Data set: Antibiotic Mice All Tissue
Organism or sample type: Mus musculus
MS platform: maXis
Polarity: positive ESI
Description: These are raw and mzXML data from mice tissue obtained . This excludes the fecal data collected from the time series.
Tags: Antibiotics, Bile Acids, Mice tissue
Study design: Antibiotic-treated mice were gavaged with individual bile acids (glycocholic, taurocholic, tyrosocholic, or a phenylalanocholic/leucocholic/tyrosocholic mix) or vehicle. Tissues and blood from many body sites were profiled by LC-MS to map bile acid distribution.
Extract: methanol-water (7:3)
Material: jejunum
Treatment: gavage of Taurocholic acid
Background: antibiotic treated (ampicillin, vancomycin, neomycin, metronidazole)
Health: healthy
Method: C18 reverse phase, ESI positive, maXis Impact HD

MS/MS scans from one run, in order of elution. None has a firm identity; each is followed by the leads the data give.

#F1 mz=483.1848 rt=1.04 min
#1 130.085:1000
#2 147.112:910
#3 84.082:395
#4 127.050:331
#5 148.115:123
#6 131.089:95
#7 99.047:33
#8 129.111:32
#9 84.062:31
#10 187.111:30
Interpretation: Fragments with one fitting formula: 147.112 C6H15N2O2+, 84.082 C5H10N+. No formula scored well. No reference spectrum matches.

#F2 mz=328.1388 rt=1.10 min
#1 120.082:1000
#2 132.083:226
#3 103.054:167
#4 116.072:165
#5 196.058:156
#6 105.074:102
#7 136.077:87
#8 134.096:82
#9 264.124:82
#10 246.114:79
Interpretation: Tentative composition C15H22NO7+. Confidence 0.54.
Assigned peaks: m/z 103.054 C8H7+ | m/z 116.072 C5H10NO2+ | m/z 120.082 C8H10N+ | m/z 132.083 C9H10N+ | m/z 134.096 C9H12N+ | m/z 136.077 C8H10NO+ | m/z 246.114 C14H16NO3+ loss of CH6O4 | m/z 264.124 C14H18NO4+ loss of CH2O2 + H2O

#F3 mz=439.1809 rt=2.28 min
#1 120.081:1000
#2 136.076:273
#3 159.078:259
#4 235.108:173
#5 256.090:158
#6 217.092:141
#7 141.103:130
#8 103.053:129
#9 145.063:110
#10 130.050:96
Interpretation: Ranked ion formulas (unconfirmed): C23H27N4O3S+, score 0.15. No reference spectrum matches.

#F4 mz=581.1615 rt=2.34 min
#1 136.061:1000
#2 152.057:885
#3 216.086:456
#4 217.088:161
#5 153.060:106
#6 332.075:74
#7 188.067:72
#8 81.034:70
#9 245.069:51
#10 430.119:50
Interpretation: Tentatively Nc1nc2c(ncn2C2CC(O)C(COP(=O)(O)OCC3OC(n4cnc5c(N)ncnc54)CC3O)O2)c(=O)[nH]1 or a related isomer (C20H25N10O9P, [M+H]+). Confidence 0.51.
Chance of each structure for C20H25N10O9P [M+H]+: Nc1nc2c(ncn2C2CC(O)C(COP(=O)(O)OC3CC(n4cnc5c(N)ncnc54)OC3CO)O2)c(=O)[nH]1 (25%) | Nc1nc2c(ncn2C2CC(O)C(COP(=O)(O)OCC3OC(n4cnc5c(N)ncnc54)CC3O)O2)c(=O)[nH]1 (20%) | Nc1nc2c(ncn2C2CC(OP(=O)(O)OCC3OC(n4cnc5c(N)ncnc54)CC3O)C(CO)O2)c(=O)[nH]1 (6%) | Nc1nc2c(ncn2C2OC(CO)CC2OP(=O)(O)OCC2OC(n3cnc4c(N)ncnc43)CC2O)c(=O)[nH]1 (4%) | none of these (45%)
Assigned peaks: m/z 81.034 C5H5O+

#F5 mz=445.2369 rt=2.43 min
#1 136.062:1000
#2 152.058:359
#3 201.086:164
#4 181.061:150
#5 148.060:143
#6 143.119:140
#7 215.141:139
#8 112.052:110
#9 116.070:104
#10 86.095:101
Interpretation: Fragments with one fitting formula: 116.070 C5H10NO2+, 86.095 C5H12N+. No formula scored well. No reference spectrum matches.

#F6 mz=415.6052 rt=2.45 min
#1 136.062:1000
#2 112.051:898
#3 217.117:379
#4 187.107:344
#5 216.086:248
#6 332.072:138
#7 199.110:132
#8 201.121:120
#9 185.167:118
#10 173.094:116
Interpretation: No formula scored well. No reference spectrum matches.

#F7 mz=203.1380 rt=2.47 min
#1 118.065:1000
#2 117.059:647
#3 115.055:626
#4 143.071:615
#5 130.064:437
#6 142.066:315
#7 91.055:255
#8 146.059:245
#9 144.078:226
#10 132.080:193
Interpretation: Tentative composition C9H19N2O3+. Confidence 0.51.
Assigned peaks: m/z 91.055 C7H7+ | m/z 118.065 C8H8N+ loss of CH11NO3 | m/z 132.080 C9H10N+ loss of H9NO3 | m/z 143.071 C7H11O3+ loss of C2H8N2

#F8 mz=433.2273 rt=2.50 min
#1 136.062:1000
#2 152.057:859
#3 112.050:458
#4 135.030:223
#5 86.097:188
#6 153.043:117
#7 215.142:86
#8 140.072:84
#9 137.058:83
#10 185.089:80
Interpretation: Fragments with one fitting formula: 86.097 C5H12N+. No formula scored well. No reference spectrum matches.
